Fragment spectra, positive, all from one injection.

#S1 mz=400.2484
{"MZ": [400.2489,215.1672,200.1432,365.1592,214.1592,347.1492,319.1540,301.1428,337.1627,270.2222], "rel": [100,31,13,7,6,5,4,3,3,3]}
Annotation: Ion formula probably C24H34NO4+. Retention 5.7 min.
Peak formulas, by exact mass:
- 200.1432 = C14H18N+
- 214.1592 = C15H20N+
- 215.1672 = C15H21N+•
- 270.2222 = C19H28N+
- 301.1428 = C18H21O4+ (loss of C6H13N)
- 400.2489 = precursor

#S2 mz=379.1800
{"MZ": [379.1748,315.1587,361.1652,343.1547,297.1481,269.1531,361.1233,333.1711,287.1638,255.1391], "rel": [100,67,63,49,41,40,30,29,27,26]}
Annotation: Reads as calcium adduct ion (CaC16H34NO4Cl+). Retention 5.7 min.

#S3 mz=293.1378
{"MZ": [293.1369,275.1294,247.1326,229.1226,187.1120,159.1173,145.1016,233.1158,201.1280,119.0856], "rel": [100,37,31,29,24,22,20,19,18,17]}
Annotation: Ion formula C16H21O5+; adduct and structure open. Retention 5.8 min.
Peak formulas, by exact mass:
- 119.0856 = C9H11+
- 159.1173 = C12H15+
- 187.1120 = C13H15O+
- 201.1280 = C14H17O+ (loss of C2H4O4)
- 229.1226 = C15H17O2+ (loss of CH2O2 + H2O)
- 247.1326 = C15H19O3+ (loss of CH2O2)
- 293.1369 = precursor

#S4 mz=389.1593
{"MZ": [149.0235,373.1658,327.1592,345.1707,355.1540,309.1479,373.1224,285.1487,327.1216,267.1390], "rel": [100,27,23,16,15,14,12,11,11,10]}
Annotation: Ion formula probably C21H25O7+. A better scan would help confirm this. Retention 5.8 min.
Peak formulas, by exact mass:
- 149.0235 = C8H5O3+
- 267.1390 = C18H19O2+
- 285.1487 = C18H21O3+
- 309.1479 = C20H21O3+ (loss of CH4O4)
- 327.1216 = C19H19O5+ (loss of C2H6O2)
- 327.1592 = C20H23O4+ (loss of CH2O3)
- 345.1707 = C20H25O5+ (loss of CO2)

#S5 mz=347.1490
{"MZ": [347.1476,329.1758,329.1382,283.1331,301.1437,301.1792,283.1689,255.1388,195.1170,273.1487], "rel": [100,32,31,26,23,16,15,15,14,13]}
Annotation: Likely formula C19H22O6 ([M+H]+, ion C19H23O6+). Retention 5.8 min.
Candidates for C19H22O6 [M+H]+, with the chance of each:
- Gibberellic acid, C=C1CC23CC1(O)CCC2C12C=CC(O)C(C)(C(=O)O1)C2C3C(=O)O, p=17%
- Ponalactone A, CC(C)C1OC(=O)C=C2C1=CC1OC(=O)C3(C)C(O)C4OC4C2(C)C13, p=6%
- other, p=77%
Peak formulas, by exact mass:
- 195.1170 = C15H15+
- 255.1388 = C17H19O2+ (loss of C2H4O4)
- 273.1487 = C17H21O3+ (loss of C2H2O3)
- 283.1331 = C18H19O3+ (loss of CH2O2 + H2O)
- 301.1437 = C18H21O4+ (loss of CH2O2)
- 329.1382 = C19H21O5+ (loss of H2O)
- 347.1476 = precursor

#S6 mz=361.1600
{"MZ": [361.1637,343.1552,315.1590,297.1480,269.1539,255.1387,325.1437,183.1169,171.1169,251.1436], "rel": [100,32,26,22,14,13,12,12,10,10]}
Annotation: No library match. Formula: undetermined. Low-mass fragments fit 171.1169 C13H15+. Retention 5.9 min.

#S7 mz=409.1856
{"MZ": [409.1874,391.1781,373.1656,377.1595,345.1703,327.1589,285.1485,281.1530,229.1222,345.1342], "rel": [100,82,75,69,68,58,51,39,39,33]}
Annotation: Likely formula C21H28O8 ([M+H]+, ion C21H29O8+). Class: Prenol lipids. Retention 5.9 min.
Peak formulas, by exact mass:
- 229.1222 = C15H17O2+
- 281.1530 = C19H21O2+
- 285.1485 = C18H21O3+
- 327.1589 = C20H23O4+ (loss of CH6O4)
- 345.1342 = C19H21O6+ (loss of C2H8O2)
- 345.1703 = C20H25O5+ (loss of CH2O2 + H2O)
- 373.1656 = C21H25O6+ (loss of 2 H2O)
- 377.1595 = C20H25O7+ (loss of CH4O)
- 409.1874 = precursor

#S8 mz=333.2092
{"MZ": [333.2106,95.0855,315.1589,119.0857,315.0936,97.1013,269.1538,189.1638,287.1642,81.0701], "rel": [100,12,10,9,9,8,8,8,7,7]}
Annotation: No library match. Formula: undetermined. Low-mass fragments fit 119.0857 C9H11+, 97.1013 C7H13+, 95.0855 C7H11+, 81.0701 C6H9+. Retention 5.9 min.

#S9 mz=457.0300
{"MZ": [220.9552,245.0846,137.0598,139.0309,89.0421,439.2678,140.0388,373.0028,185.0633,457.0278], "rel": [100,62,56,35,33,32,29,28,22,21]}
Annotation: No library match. Formula: undetermined. Low-mass fragments fit 137.0598 C8H9O2+. Retention 5.9 min.

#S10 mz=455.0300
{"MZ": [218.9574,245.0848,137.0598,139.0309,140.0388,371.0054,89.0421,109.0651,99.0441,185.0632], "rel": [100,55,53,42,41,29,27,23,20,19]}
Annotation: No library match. Formula: undetermined. Low-mass fragments fit 137.0598 C8H9O2+, 109.0651 C7H9O+, 99.0441 C5H7O2+. Retention 5.9 min.

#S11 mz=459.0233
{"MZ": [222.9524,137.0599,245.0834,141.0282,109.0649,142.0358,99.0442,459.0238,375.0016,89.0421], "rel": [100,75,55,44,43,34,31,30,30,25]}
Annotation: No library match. Formula: undetermined. Low-mass fragments fit 137.0599 C8H9O2+, 109.0649 C7H9O+, 99.0442 C5H7O2+. Retention 5.9 min.

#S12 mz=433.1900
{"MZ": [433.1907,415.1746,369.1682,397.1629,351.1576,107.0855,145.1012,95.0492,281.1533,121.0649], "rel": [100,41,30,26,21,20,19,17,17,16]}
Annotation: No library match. Formula: undetermined. Low-mass fragments fit 121.0649 C8H9O+, 107.0855 C8H11+, 95.0492 C6H7O+. Retention 6.0 min.

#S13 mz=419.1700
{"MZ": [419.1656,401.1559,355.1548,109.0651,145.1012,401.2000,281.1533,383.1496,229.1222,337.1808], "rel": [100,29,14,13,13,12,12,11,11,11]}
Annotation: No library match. Formula: undetermined. Precursor loses 2 H2O to 383.1496, CH2O2 + H2O to 355.1548. Low-mass fragments fit 109.0651 C7H9O+. Retention 6.1 min.

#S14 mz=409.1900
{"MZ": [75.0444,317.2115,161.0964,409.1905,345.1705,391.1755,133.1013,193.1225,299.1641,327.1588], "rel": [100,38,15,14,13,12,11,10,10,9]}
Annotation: Reads as calcium adduct ion (CaC17H36NO5Cl+). A better scan would help confirm this. Retention 6.1 min.

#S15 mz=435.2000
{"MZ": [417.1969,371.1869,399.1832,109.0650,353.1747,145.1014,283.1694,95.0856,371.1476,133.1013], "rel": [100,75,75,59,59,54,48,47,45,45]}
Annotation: Ion formula probably C23H31O8+. A better scan would help confirm this. Retention 6.1 min.
Peak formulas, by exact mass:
- 95.0856 = C7H11+
- 109.0650 = C7H9O+
- 133.1013 = C10H13+
- 283.1694 = C19H23O2+
- 353.1747 = C22H25O4+ (loss of CH6O4)

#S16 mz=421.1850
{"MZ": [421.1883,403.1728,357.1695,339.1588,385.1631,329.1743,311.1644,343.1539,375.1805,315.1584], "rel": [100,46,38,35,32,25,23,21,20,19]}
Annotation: Likely formula C22H28O8 ([M+H]+, ion C22H29O8+). Retention 6.2 min.
Candidates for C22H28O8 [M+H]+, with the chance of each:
- CC1CC12C(=O)C1=C(C(=O)C2O)C2(C)CCCC(C)(CC(=O)O)C2C(O)C1OC=O, p=10%
- other, p=90%
Peak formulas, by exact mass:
- 311.1644 = C20H23O3+
- 315.1584 = C19H23O4+
- 329.1743 = C20H25O4+ (loss of C2H4O4)
- 339.1588 = C21H23O4+ (loss of CH6O4)
- 343.1539 = C20H23O5+ (loss of C2H6O3)
- 357.1695 = C21H25O5+ (loss of CH2O2 + H2O)
- 375.1805 = C21H27O6+ (loss of CH2O2)
- 421.1883 = precursor

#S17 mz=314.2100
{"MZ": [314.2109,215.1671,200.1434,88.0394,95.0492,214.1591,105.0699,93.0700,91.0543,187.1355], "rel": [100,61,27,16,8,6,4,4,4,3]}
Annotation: Ion formula probably C20H28NO2+. Retention 6.2 min.
Peak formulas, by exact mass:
- 88.0394 = C3H6NO2+
- 91.0543 = C7H7+
- 93.0700 = C7H9+
- 95.0492 = C6H7O+
- 105.0699 = C8H9+
- 200.1434 = C14H18N+
- 214.1591 = C15H20N+
- 215.1671 = C15H21N+•
- 314.2109 = precursor

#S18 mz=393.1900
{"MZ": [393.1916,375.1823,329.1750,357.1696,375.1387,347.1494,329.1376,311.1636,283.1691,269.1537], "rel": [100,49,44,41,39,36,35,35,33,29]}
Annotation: Likely formula C21H28O7 ([M+H]+, ion C21H29O7+). Retention 6.2 min.
Peak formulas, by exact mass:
- 269.1537 = C18H21O2+
- 283.1691 = C19H23O2+
- 311.1636 = C20H23O3+ (loss of CH6O4)
- 329.1376 = C19H21O5+ (loss of C2H8O2)
- 329.1750 = C20H25O4+ (loss of CH2O2 + H2O)
- 347.1494 = C19H23O6+ (loss of C2H6O)
- 357.1696 = C21H25O5+ (loss of 2 H2O)
- 393.1916 = precursor

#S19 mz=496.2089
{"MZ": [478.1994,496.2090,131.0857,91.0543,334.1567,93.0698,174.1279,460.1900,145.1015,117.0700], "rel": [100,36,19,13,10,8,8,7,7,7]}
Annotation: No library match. Ranked ion formulas (unconfirmed): C24H35NO8P+ (score 0.72, explains 97%); C29H31NNaO5+ (score 0.23, explains 94%). The first would be C24H34NO8P as [M+H]+. Assuming C24H35NO8P+: fragments: 478.1994 C24H33NO7P+, 460.1900 C24H31NO6P+, 334.1567 C18H25NO3P+, 174.1279 C12H16N+, 131.0857 C10H11+, 117.0700 C9H9+, 93.0698 C7H9+, 91.0543 C7H7+. Precursor loses H2O to 478.1994. Retention 6.3 min.

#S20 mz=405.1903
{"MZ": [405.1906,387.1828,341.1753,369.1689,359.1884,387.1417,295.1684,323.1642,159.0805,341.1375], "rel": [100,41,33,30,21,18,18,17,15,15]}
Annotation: Likely formula C22H28O7 ([M+H]+, ion C22H29O7+). Retention 6.3 min.
Peak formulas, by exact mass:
- 159.0805 = C11H11O+
- 295.1684 = C20H23O2+
- 323.1642 = C21H23O3+ (loss of CH6O4)
- 341.1375 = C20H21O5+ (loss of C2H8O2)
- 341.1753 = C21H25O4+ (loss of CH2O2 + H2O)
- 369.1689 = C22H25O5+ (loss of 2 H2O)
- 405.1906 = precursor

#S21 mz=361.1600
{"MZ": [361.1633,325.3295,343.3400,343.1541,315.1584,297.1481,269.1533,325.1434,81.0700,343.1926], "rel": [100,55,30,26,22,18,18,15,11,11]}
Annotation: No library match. Formula: undetermined. Low-mass fragments fit 81.0700 C6H9+. Retention 6.4 min.

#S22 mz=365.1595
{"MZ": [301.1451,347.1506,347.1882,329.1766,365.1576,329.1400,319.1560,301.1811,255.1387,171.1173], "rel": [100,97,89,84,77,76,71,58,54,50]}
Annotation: Likely formula C19H24O7 ([M+H]+, ion C19H25O7+). Retention 6.4 min.
Peak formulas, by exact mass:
- 171.1173 = C13H15+
- 255.1387 = C17H19O2+
- 365.1576 = precursor

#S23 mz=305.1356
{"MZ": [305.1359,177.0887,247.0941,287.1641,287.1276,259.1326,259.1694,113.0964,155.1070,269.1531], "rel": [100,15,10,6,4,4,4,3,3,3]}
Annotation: Likely formula C15H22O5 ([M+Na]+, ion C15H22NaO5+). Retention 6.5 min.
Peak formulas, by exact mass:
- 113.0964 = C7H13O+
- 155.1070 = C9H15O2+
- 177.0887 = C9H14NaO2+
- 247.0941 = C12H16NaO4+ (loss of C3H6O)
- 305.1359 = precursor

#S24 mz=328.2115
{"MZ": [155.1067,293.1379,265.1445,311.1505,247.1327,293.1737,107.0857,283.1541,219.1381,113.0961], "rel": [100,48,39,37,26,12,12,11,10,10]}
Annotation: Likely formula C17H26O5 ([M+NH4]+, ion C17H30NO5+). Retention 6.5 min.
Peak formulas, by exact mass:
- 107.0857 = C8H11+
- 113.0961 = C7H13O+
- 155.1067 = C9H15O2+
- 219.1381 = C14H19O2+
- 247.1327 = C15H19O3+ (loss of C2H11NO2)
- 283.1541 = C15H23O5+ (loss of C2H7N)

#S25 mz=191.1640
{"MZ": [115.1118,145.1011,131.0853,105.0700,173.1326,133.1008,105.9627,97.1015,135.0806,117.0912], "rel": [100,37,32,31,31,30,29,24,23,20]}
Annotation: Ion formula probably C10H23O3+. Retention 6.8 min.

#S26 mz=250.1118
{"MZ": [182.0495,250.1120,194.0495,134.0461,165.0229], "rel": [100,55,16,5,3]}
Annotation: Tentatively N-(3-methylbut-2-enyl)-2-methylsulfanyl-7H-purin-6-amine, CSc1nc(NCC=C(C)C)c2[nH]cnc2n1 (C11H15N5S, [M+H]+). Retention 7.1 min.
Candidates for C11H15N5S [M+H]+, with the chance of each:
- N-(3-methylbut-2-enyl)-2-methylsulfanyl-7H-purin-6-amine, CSc1nc(NCC=C(C)C)c2[nH]cnc2n1, p=61%
- other, p=39%
Peak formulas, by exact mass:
- 134.0461 = C5H4N5+
- 182.0495 = C6H8N5S+ (loss of C5H8)
- 194.0495 = C7H8N5S+ (loss of C4H8)
- 250.1120 = precursor

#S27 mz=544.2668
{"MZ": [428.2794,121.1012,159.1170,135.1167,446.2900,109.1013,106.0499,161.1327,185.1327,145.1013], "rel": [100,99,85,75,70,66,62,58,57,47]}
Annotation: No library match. Ranked ion formulas (unconfirmed): C31H39NNaO6+ (score 0.10, explains 94%). Precursor loses H3PO4 to 446.2900. Low-mass fragments fit 161.1327 C12H17+, 159.1170 C12H15+, 135.1167 C10H15+, 121.1012 C9H13+, 109.1013 C8H13+, 106.0499 C3H8NO3+. Retention 7.1 min.

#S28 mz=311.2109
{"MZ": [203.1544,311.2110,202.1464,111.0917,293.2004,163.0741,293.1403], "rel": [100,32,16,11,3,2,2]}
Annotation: Ion formula probably C20H27N2O+. Retention 7.2 min.
Peak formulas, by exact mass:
- 111.0917 = C6H11N2+
- 202.1464 = C13H18N2+•
- 203.1544 = C13H19N2+
- 311.2110 = precursor

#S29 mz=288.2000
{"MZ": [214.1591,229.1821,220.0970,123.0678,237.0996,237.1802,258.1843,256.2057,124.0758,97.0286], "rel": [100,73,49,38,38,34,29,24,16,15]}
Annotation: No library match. Formula: undetermined. Retention 7.2 min.

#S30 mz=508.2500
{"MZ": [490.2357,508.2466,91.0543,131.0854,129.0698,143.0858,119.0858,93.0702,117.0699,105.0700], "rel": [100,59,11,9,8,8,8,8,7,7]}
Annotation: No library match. Formula: undetermined. Low-mass fragments fit 143.0858 C11H11+, 131.0854 C10H11+, 129.0698 C10H9+, 119.0858 C9H11+, 117.0699 C9H9+, 105.0700 C8H9+, 93.0702 C7H9+, 91.0543 C7H7+. Retention 7.2 min.

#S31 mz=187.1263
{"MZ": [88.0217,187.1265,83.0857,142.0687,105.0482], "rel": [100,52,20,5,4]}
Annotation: [M+H]+ of C9H18N2S, probably 3-cyclohexyl-1,1-dimethylthiourea, CN(C)C(=S)NC1CCCCC1. Retention 7.2 min.
Candidates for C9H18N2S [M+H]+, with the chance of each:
- 3-cyclohexyl-1,1-dimethylthiourea, CN(C)C(=S)NC1CCCCC1, p=76%
- other, p=24%
Peak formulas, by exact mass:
- 83.0857 = C6H11+
- 88.0217 = C3H6NS+ (loss of C6H13N)
- 142.0687 = C7H12NS+ (loss of C2H7N)
- 187.1265 = precursor

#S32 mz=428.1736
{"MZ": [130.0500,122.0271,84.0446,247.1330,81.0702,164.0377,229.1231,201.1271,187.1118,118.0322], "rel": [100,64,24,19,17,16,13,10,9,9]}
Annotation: Likely formula C20H29NO7S ([M+H]+, ion C20H30NO7S+). Class: Carboxylic acids and derivatives. Retention 7.7 min.
Peak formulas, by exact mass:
- 81.0702 = C6H9+
- 84.0446 = C4H6NO+
- 118.0322 = C4H8NOS+
- 122.0271 = C3H8NO2S+
- 130.0500 = C5H8NO3+
- 164.0377 = C5H10NO3S+
- 187.1118 = C13H15O+
- 201.1271 = C14H17O+
- 229.1231 = C15H17O2+
- 247.1330 = C15H19O3+

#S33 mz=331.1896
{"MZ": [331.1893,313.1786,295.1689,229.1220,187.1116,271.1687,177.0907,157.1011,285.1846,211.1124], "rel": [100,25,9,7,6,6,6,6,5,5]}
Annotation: Ion formula C20H27O4+; adduct and structure open. Retention 7.7 min.
Peak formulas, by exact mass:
- 157.1011 = C12H13+
- 177.0907 = C11H13O2+
- 187.1116 = C13H15O+
- 211.1124 = C15H15O+
- 229.1220 = C15H17O2+
- 271.1687 = C18H23O2+ (loss of C2H4O2)
- 285.1846 = C19H25O2+ (loss of CH2O2)
- 295.1689 = C20H23O2+ (loss of 2 H2O)
- 331.1893 = precursor

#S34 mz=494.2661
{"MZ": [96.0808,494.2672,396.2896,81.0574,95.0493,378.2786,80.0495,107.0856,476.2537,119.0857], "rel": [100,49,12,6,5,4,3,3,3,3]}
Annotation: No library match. Formula: undetermined. Precursor loses H3PO4 to 396.2896. Low-mass fragments fit 96.0808 C6H10N+, 95.0493 C6H7O+. Retention 7.7 min.

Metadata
Source given for the study: environmental samples
Acquired on: Q Exactive
Latitude and longitude as deposited: 34.85 N, 121.53 W
Material: seawater dissolved organic matter
Method: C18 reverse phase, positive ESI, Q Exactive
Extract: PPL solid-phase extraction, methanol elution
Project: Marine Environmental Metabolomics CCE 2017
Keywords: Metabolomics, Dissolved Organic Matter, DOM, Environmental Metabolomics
